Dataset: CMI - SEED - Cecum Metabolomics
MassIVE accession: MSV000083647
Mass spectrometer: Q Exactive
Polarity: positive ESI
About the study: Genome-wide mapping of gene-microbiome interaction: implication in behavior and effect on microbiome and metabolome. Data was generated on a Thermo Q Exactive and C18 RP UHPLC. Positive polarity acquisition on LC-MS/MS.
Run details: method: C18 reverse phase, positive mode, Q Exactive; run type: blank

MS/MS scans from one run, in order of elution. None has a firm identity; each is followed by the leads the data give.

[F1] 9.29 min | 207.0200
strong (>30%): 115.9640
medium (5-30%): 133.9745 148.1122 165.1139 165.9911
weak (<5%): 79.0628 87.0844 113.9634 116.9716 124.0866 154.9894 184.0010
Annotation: Reads as inorganic or metal-containing ion. This scan alone may not settle the call.

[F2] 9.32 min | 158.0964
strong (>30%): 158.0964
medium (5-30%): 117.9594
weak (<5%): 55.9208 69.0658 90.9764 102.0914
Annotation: Reads as inorganic or metal-containing ion. This scan alone may not settle the call.

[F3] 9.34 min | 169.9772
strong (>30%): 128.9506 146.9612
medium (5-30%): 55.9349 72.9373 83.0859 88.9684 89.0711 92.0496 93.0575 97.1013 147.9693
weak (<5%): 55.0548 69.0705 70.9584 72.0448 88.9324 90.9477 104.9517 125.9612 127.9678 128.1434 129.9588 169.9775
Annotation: Reads as inorganic or metal-containing ion.

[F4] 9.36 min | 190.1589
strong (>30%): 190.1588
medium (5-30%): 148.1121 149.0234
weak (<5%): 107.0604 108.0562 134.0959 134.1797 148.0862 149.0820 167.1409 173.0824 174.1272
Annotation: Ion formula C13H20N+; adduct and structure open.

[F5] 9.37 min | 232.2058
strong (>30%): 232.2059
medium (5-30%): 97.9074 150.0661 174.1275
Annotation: Likely formula C16H25N ([M+H]+, ion C16H26N+).

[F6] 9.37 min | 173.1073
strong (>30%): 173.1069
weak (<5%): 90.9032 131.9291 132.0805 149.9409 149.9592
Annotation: Best ion formula, uncertain: C11H13N2+. This scan alone may not settle the call.

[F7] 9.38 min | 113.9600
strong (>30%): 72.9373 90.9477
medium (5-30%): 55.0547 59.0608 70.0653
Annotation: Reads as inorganic or metal-containing ion.

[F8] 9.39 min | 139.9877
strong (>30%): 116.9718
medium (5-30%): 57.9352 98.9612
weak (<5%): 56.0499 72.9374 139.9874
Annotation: Reads as inorganic or metal-containing ion. This scan alone may not settle the call.
